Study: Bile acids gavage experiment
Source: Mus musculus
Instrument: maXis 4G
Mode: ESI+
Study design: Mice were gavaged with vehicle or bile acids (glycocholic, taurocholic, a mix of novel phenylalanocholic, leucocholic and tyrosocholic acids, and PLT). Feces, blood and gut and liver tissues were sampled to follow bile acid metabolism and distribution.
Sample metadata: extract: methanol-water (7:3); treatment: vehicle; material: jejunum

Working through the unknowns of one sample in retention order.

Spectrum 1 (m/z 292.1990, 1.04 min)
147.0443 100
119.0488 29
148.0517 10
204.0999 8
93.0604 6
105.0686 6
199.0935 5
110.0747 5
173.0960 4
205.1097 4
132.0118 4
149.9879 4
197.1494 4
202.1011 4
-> Tentative formulas, best first: C16H26N3O2+ (score 0.21, explains 43%). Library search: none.

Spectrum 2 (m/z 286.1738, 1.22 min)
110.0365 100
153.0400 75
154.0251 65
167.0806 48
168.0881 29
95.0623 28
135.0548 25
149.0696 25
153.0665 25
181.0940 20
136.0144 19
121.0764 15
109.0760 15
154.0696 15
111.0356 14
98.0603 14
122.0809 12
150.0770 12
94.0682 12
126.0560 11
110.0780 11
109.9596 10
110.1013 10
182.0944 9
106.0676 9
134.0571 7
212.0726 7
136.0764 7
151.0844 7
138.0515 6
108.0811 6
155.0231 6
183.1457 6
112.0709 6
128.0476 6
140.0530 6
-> Small ions: 122.0809 C4H12NO3+. No confident formula. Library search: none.

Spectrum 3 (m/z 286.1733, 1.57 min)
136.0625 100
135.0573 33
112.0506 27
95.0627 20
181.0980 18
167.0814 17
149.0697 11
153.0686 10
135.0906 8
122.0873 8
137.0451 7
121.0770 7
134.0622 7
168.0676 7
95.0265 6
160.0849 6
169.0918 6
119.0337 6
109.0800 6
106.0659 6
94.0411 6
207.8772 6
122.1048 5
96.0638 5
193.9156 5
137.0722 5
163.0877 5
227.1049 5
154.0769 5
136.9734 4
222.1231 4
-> No confident formula. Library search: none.

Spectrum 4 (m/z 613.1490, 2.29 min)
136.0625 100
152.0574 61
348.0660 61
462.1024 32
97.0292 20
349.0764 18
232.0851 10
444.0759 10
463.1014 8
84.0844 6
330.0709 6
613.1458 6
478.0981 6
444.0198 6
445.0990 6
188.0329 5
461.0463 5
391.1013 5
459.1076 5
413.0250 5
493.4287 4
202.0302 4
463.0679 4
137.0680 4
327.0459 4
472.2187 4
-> C20H26N10O11P+; most likely C20H25N10O11P as [M+H]+. No structure assigned.
Possible structures for C20H25N10O11P [M+H]+ (probability): Nc1nc2c(ncn2C2OC(CO)C(OP(=O)(O)OCC3OC(n4cnc5c(N)ncnc54)C(O)C3O)C2O)c(=O)[nH]1: 14%; Nc1nc2c(ncn2C2OC(CO)C(O)C2OP(=O)(O)OCC2OC(n3cnc4c(N)ncnc43)C(O)C2O)c(=O)[nH]1: 10%; Nc1nc2c(ncn2C2OC(COP(=O)(O)OC3C(CO)OC(n4cnc5c(N)ncnc54)C3O)C(O)C2O)c(=O)[nH]1: 8%; not listed: 68%
Peak assignments: 97.0292 C5H5O2+; 136.0625 C5H6N5+; 152.0574 C5H6N5O+; 232.0851 C8H15N3O3P+; 444.0198 C13H11N5O11P+ (loss of C7H15N5); 613.1458 precursor

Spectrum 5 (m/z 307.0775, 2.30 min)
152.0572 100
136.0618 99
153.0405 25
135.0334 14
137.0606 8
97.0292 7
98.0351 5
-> Small ions: 137.0606 C8H9O2+, 97.0292 C5H5O2+. No confident formula. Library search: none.

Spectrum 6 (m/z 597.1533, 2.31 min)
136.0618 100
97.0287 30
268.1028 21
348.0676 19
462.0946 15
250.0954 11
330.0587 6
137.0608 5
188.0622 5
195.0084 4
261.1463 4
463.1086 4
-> C20H26N10O10P+; most likely C20H25N10O10P as [M+H]+. No structure assigned.
Possible structures for C20H25N10O10P [M+H]+ (probability): Nc1ncnc2c1ncn2C1OC(COP(=O)(O)OC2C(CO)OC(n3cnc4c(N)ncnc43)C2O)C(O)C1O: 48%; Nc1ncnc2c1ncn2C1OC(COP(=O)(O)OC2C(O)C(CO)OC2n2cnc3c(N)ncnc32)C(O)C1O: 13%; Nc1ncnc2c1ncn2C1OC(COO)CC1OP(=O)(O)OCC1OC(n2cnc3c(N)ncnc32)C(O)C1O: 3%; not listed: 36%
Peak assignments: 97.0287 C5H5O2+; 136.0618 C5H6N5+; 137.0608 C8H9O2+

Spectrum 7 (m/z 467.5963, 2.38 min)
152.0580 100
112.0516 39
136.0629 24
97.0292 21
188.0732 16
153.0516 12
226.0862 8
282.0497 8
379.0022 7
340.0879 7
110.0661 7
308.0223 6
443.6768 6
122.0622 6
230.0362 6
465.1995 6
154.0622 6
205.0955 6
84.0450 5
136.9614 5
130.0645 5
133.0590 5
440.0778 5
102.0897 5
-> Small ions: 130.0645 C9H8N+, 97.0292 C5H5O2+, 84.0450 C4H6NO+. No confident formula. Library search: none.

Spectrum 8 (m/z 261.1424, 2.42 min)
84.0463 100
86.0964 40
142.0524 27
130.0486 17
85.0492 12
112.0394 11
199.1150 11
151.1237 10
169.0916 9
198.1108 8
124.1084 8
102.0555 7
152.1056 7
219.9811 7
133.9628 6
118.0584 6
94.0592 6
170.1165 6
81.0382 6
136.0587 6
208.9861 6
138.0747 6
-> Composition C11H21N2O5+; not identified further. A better scan would help confirm this. Much of the strong signal is not assigned to this ion.

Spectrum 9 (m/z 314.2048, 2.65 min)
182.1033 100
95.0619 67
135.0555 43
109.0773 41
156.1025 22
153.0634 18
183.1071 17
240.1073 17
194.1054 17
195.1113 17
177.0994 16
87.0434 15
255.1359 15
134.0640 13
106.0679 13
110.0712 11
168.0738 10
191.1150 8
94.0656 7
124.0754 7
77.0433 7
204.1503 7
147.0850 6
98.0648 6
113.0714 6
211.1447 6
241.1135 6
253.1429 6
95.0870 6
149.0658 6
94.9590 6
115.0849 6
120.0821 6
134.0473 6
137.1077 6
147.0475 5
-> Small ions: 113.0714 C5H9N2O+, 110.0712 C5H8N3+, 94.0656 C6H8N+, 87.0434 C4H7O2+. No confident formula. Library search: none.

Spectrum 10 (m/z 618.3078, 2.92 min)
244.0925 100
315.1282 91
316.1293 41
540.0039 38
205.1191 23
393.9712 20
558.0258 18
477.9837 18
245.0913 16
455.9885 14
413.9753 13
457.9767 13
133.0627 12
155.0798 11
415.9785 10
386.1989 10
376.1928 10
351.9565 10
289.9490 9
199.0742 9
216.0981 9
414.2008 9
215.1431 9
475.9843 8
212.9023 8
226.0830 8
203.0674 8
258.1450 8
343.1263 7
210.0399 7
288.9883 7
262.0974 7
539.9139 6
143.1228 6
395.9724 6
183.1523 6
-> C25H44N7O11+; most likely C25H43N7O11 as [M+H]+. No structure assigned.
Possible structures for C25H43N7O11 [M+H]+ (probability): CC(NC(=O)C(CCC(N)=O)NC(=O)C(N)CC(=O)O)C(=O)NC(C(=O)NC(CO)C(=O)NC(C(=O)O)C(C)C)C(C)C (in silico): 12%; not listed: 88%
Peak assignments: 133.0627 C7H7N3+•; 155.0798 C5H9N5O+•; 210.0399 C9H8NO5+; 215.1431 C15H19O+; 216.0981 C8H14N3O4+; 244.0925 C9H14N3O5+; 258.1450 C11H20N3O4+; 262.0974 C16H12N3O+; 315.1282 C11H23O10+; 343.1263 C13H19N4O7+

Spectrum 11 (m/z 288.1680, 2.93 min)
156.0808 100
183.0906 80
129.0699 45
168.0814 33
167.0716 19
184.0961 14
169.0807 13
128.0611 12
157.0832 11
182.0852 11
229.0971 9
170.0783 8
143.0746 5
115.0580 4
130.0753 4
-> No confident formula. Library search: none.

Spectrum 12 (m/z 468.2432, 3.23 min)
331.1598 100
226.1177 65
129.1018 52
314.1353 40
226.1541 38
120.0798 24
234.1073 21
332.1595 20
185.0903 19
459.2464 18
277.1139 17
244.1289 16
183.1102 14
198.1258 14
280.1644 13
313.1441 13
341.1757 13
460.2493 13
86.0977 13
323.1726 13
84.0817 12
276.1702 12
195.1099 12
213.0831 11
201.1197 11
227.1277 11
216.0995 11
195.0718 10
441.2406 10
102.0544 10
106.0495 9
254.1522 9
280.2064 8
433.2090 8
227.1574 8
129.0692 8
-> Small ions: 129.0692 C10H9+, 106.0495 C3H8NO3+, 102.0544 C4H8NO2+, 84.0817 C5H10N+. No confident formula. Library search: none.

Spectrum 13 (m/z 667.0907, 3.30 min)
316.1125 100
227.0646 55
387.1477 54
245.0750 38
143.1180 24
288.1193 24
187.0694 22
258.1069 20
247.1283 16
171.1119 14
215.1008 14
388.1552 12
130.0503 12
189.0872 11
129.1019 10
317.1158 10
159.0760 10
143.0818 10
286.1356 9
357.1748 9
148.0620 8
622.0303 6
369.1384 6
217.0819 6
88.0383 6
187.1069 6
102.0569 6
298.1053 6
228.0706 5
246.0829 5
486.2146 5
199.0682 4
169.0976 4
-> Small ions: 159.0760 C6H11N2O3+, 143.0818 C6H11N2O2+, 130.0503 C5H8NO3+. No confident formula. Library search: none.

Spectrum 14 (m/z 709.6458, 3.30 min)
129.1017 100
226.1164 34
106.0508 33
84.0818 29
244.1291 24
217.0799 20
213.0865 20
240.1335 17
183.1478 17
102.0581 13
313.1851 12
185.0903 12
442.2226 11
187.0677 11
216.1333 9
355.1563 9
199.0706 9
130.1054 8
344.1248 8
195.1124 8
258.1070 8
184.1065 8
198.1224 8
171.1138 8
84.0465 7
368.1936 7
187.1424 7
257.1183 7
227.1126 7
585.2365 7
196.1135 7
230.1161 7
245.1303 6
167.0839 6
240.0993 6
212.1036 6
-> Small ions: 106.0508 C3H8NO3+, 84.0818 C5H10N+. No confident formula. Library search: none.

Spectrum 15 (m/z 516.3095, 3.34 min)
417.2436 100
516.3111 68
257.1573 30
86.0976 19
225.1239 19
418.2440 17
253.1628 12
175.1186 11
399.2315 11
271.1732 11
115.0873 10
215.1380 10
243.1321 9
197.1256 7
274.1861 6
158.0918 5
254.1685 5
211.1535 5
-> Small ions: 158.0918 C6H12N3O2+, 115.0873 C5H11N2O+. No confident formula. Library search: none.

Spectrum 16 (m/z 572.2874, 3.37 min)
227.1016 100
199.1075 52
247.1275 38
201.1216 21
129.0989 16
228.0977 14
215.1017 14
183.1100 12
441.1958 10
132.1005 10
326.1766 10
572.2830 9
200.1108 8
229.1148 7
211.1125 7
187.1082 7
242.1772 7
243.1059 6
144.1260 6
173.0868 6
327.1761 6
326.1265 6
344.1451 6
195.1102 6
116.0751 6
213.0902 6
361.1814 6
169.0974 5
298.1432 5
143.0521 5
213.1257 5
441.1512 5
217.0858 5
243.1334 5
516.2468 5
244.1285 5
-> Tentative composition C25H42N5O10+. A better scan would help confirm this.
Peak assignments: 169.0974 C8H13N2O2+; 183.1100 C4H15N4O4+; 187.1082 C8H15N2O3+; 199.1075 C9H15N2O3+; 211.1125 C15H15O+; 217.0858 C13H13O3+; 227.1016 C8H13N5O3+•; 228.0977 C9H14N3O4+; 229.1148 C5H17N4O6+; 243.1334 C11H19N2O4+; 244.1285 C10H18N3O4+; 298.1432 C18H20NO3+; 327.1761 C12H27N2O8+; 344.1451 C14H22N3O7+; 441.1512 C19H25N2O10+ (loss of C6H17N3)
